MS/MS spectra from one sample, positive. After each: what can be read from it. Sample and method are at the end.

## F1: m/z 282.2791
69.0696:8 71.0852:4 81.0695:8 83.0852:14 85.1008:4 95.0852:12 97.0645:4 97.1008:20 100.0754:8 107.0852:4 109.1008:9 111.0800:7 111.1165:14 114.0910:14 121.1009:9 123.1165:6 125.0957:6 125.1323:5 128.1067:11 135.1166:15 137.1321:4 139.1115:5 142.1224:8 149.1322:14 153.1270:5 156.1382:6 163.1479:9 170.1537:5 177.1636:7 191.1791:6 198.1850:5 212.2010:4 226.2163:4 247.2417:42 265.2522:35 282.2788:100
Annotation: A weak lead: FA 18:1 amide, C18H35NO, [M+H]+. Eluted at 10.6 min.
Peaks: m/z 69.0696 C5H9+ | m/z 71.0852 C5H11+ | m/z 81.0695 C6H9+ | m/z 83.0852 C6H11+ | m/z 85.1008 C6H13+ | m/z 95.0852 C7H11+ | m/z 97.0645 C6H9O+ | m/z 97.1008 C7H13+ | m/z 100.0754 C5H10NO+ | m/z 107.0852 C8H11+ | m/z 109.1008 C8H13+ | m/z 111.0800 C7H11O+ | m/z 111.1165 C8H15+ | m/z 114.0910 C6H12NO+ | m/z 121.1009 C9H13+ | m/z 123.1165 C9H15+ | m/z 125.0957 C8H13O+ | m/z 125.1323 C9H17+ | m/z 128.1067 C7H14NO+ | m/z 135.1166 C10H15+ | m/z 137.1321 C10H17+ | m/z 139.1115 C9H15O+ | m/z 142.1224 C8H16NO+ | m/z 149.1322 C11H17+ | m/z 153.1270 C10H17O+ | m/z 156.1382 C9H18NO+ | m/z 170.1537 C10H20NO+ | m/z 198.1850 C12H24NO+ (loss of C6H12) | m/z 212.2010 C13H26NO+ (loss of C5H10) | m/z 226.2163 C14H28NO+ (loss of C4H8) | m/z 247.2417 C18H31+ (loss of H2O + NH3) | m/z 265.2522 C18H33O+ (loss of NH3) | m/z 282.2788 C18H36NO+ precursor

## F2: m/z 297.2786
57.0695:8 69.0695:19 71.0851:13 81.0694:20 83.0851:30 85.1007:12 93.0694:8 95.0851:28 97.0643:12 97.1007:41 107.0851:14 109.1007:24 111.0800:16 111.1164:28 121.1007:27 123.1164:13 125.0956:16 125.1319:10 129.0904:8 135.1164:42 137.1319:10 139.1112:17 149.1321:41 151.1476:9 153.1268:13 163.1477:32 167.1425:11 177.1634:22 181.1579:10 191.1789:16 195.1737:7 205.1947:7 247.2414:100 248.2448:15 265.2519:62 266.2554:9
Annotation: Likely formula C19H36O2 ([M+H]+, ion C19H37O2+). Likely class: Fatty Acyls. Eluted at 10.6 min.
Peaks: m/z 57.0695 C4H9+ | m/z 69.0695 C5H9+ | m/z 71.0851 C5H11+ | m/z 81.0694 C6H9+ | m/z 83.0851 C6H11+ | m/z 85.1007 C6H13+ | m/z 93.0694 C7H9+ | m/z 95.0851 C7H11+ | m/z 97.0643 C6H9O+ | m/z 97.1007 C7H13+ | m/z 107.0851 C8H11+ | m/z 109.1007 C8H13+ | m/z 111.0800 C7H11O+ | m/z 111.1164 C8H15+ | m/z 121.1007 C9H13+ | m/z 123.1164 C9H15+ | m/z 125.0956 C8H13O+ | m/z 125.1319 C9H17+ | m/z 129.0904 C7H13O2+ | m/z 135.1164 C10H15+ | m/z 137.1319 C10H17+ | m/z 139.1112 C9H15O+ | m/z 149.1321 C11H17+ | m/z 151.1476 C11H19+ | m/z 153.1268 C10H17O+ | m/z 163.1477 C12H19+ | m/z 167.1425 C11H19O+ | m/z 181.1579 C12H21O+ | m/z 195.1737 C13H23O+ | m/z 247.2414 C18H31+ (loss of CH6O2) | m/z 265.2519 C18H33O+ (loss of CH4O)

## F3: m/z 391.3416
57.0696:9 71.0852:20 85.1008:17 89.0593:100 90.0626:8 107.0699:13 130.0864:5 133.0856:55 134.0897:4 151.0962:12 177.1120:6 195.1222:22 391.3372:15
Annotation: Tentatively 2-[2-[2-(2-tetradecoxyethoxy)ethoxy]ethoxy]ethanol, CCCCCCCCCCCCCCOCCOCCOCCOCCO or a related isomer (C22H46O5, [M+H]+). Likely class: Organooxygen compounds. Eluted at 10.7 min.
Peaks: m/z 57.0696 C4H9+ | m/z 71.0852 C5H11+ | m/z 85.1008 C6H13+ | m/z 107.0699 C4H11O3+ | m/z 151.0962 C6H15O4+ | m/z 195.1222 C8H19O5+ | m/z 391.3372 C22H47O5+ precursor
Possible structures for C22H46O5 [M+H]+ (probability): 2-[2-[2-(2-tetradecoxyethoxy)ethoxy]ethoxy]ethanol, CCCCCCCCCCCCCCOCCOCCOCCOCCO, p=70% | other, p=30%

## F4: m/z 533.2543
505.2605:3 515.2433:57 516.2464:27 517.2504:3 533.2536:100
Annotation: Ion formula probably C33H33N4O3+. Eluted at 10.8 min.
Peaks: m/z 515.2433 C33H31N4O2+ (loss of H2O) | m/z 533.2536 C33H33N4O3+ precursor

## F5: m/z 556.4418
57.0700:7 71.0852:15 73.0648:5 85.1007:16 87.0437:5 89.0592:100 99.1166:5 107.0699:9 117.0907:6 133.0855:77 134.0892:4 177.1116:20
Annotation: Tentatively Octaethylene glycol monododecyl ether, CCCCCCCCCCCCOCCOCCOCCOCCOCCOCCOCCOCCO or a related isomer (C28H58O9, [M+NH4]+). Likely class: Organooxygen compounds. Eluted at 10.9 min.
Peaks: m/z 57.0700 C4H9+ | m/z 71.0852 C5H11+ | m/z 73.0648 C4H9O+ | m/z 85.1007 C6H13+ | m/z 87.0437 C4H7O2+ | m/z 89.0592 C4H9O2+ | m/z 99.1166 C7H15+ | m/z 107.0699 C4H11O3+ | m/z 117.0907 C6H13O2+ | m/z 133.0855 C6H13O3+ | m/z 177.1116 C8H17O4+
Possible structures for C28H58O9 [M+NH4]+ (probability): Octaethylene glycol monododecyl ether, CCCCCCCCCCCCOCCOCCOCCOCCOCCOCCOCCOCCO, p=56% | other, p=44%

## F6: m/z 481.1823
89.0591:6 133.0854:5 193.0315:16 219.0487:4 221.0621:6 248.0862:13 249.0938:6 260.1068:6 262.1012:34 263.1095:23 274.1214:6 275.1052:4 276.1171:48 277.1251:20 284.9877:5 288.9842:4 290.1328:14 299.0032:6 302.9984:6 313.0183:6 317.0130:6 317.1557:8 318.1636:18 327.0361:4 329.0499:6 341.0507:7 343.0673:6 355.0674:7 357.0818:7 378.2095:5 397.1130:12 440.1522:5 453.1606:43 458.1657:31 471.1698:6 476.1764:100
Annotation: Reads as metal adduct ion. Eluted at 11.2 min.

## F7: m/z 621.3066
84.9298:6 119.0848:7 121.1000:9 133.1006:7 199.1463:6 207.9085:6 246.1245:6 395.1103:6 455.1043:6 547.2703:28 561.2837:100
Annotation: Ion formula probably C37H41N4O5+. Likely class: Tetrapyrroles and derivatives. Eluted at 11.3 min.
Peaks: m/z 119.0848 C9H11+ | m/z 121.1000 C9H13+ | m/z 133.1006 C10H13+ | m/z 547.2703 C36H37NO4+• | m/z 561.2837 C35H37N4O3+ (loss of C2H4O2)

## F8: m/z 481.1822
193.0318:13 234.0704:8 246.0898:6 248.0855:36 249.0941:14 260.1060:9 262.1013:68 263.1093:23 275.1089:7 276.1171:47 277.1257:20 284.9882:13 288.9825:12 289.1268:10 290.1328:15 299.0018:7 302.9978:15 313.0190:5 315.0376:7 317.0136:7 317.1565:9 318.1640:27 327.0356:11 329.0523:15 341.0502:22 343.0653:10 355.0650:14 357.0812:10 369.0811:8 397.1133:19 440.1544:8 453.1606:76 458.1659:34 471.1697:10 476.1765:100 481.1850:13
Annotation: Reads as metal adduct ion. Eluted at 11.3 min.

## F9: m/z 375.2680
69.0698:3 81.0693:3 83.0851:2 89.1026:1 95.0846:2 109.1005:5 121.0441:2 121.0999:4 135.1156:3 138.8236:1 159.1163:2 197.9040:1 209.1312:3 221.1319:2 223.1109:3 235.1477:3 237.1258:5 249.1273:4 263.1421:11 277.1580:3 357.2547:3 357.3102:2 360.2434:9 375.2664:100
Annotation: Ion formula probably C27H35O+. Eluted at 11.3 min.
Peaks: m/z 69.0698 C5H9+ | m/z 81.0693 C6H9+ | m/z 83.0851 C6H11+ | m/z 95.0846 C7H11+ | m/z 109.1005 C8H13+ | m/z 121.0999 C9H13+ | m/z 135.1156 C10H15+ | m/z 159.1163 C12H15+ | m/z 209.1312 C16H17+ | m/z 221.1319 C17H17+ | m/z 223.1109 C16H15O+ | m/z 235.1477 C18H19+ | m/z 237.1258 C17H17O+ | m/z 249.1273 C18H17O+ | m/z 263.1421 C19H19O+ | m/z 277.1580 C20H21O+ (loss of C7H14) | m/z 360.2434 C26H32O+• | m/z 375.2664 C27H35O+ precursor

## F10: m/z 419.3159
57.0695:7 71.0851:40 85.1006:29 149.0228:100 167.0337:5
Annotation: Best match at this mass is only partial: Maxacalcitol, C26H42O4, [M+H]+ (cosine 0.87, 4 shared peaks). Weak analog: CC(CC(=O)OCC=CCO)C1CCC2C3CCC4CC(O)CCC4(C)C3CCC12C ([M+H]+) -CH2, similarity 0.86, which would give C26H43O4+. Tentative formulas, best first: C26H43O4+ (score 0.89, explains 72%). Under C26H43O4+: assigned ions: 167.0337 C8H7O4+, 149.0228 C8H5O3+, 85.1006 C6H13+, 71.0851 C5H11+, 57.0695 C4H9+. Eluted at 11.6 min.

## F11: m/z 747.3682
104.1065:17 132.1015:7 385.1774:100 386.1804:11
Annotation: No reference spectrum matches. No formula scored well. By mass alone: 132.1015 C6H14NO2+, 104.1065 C5H14NO+. Possible markers: 104.1065 (choline). Eluted at 11.6 min.

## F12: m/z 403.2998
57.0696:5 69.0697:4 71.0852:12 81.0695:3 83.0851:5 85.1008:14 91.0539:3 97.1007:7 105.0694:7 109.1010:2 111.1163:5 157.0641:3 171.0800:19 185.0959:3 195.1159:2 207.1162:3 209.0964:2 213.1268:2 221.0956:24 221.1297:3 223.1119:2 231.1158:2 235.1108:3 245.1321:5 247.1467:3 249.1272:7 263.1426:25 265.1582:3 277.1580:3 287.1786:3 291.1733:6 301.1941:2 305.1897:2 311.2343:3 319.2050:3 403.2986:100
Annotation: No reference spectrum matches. Tentative formulas, best first: C29H39O+ (score 0.87, explains 100%). Under C29H39O+: peaks explained: 319.2050 C23H27O+, 305.1897 C22H25O+, 301.1941 C23H25+, 291.1733 C21H23O+, 287.1786 C22H23+, 277.1580 C20H21O+, 265.1582 C19H21O+, 263.1426 C19H19O+, 249.1272 C18H17O+, 247.1467 C19H19+, 245.1321 C19H17+, 235.1108 C17H15O+, 231.1158 C18H15+, 223.1119 C16H15O+, 221.0956 C16H13O+, 213.1268 C15H17O+, 207.1162 C16H15+, 195.1159 C15H15+, 185.0959 C13H13O+, 171.0800 C12H11O+, 157.0641 C11H9O+, 111.1163 C8H15+, 109.1010 C8H13+, 105.0694 C8H9+, 97.1007 C7H13+, 91.0539 C7H7+, 85.1008 C6H13+, 83.0851 C6H11+, 81.0695 C6H9+, 71.0852 C5H11+, 69.0697 C5H9+, 57.0696 C4H9+. Eluted at 11.6 min.

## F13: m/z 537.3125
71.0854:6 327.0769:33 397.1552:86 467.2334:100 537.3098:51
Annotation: Likely formula C33H45O4P ([M+H]+, ion C33H46O4P+). Likely class: Organic phosphoric acids and derivatives. Eluted at 11.7 min.
Peaks: m/z 71.0854 C5H11+ | m/z 327.0769 C18H16O4P+ | m/z 397.1552 C23H26O4P+ | m/z 467.2334 C28H36O4P+ (loss of C5H10) | m/z 537.3098 C33H46O4P+ precursor
Possible structures for C33H45O4P [M+H]+ (probability): tris[4-(2-methylbutan-2-yl)phenyl] phosphate, CCC(C)(C)c1ccc(OP(=O)(Oc2ccc(C(C)(C)CC)cc2)Oc2ccc(C(C)(C)CC)cc2)cc1, p=49% | tris[2-(2-methylbutan-2-yl)phenyl] phosphate, CCC(C)(C)c1ccccc1OP(=O)(Oc1ccccc1C(C)(C)CC)Oc1ccccc1C(C)(C)CC, p=5% | other, p=46%

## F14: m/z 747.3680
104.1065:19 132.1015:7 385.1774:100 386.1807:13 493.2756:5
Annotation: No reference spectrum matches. No formula scored well. By mass alone: 132.1015 C6H14NO2+, 104.1065 C5H14NO+. Possible markers: 104.1065 (choline). Eluted at 11.8 min.

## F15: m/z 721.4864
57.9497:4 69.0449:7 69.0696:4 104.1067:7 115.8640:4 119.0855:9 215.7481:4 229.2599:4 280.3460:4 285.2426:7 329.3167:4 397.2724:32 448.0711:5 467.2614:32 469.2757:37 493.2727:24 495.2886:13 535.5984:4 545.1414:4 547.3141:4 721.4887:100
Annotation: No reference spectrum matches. No formula scored well. By mass alone: 119.0855 C9H11+, 104.1067 C5H14NO+, 69.0696 C5H9+, 69.0449 C3H5N2+. Possible markers: 104.1067 (choline). Eluted at 11.8 min.

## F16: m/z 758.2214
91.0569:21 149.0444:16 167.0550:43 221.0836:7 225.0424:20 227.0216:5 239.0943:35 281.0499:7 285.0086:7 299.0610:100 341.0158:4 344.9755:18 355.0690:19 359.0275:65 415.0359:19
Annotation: Reads as siloxane background ion. Eluted at 11.9 min.

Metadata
Source given for the study: environmental samples
Mass spectrometer: LTQ Orbitrap Elite
Material: seawater or river water
Setting: surf zone
Site: Border Field
Method: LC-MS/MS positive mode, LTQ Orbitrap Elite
Extract: PPL solid-phase extraction
Latitude and longitude as deposited: 32.54 N, 117.13 W
Study: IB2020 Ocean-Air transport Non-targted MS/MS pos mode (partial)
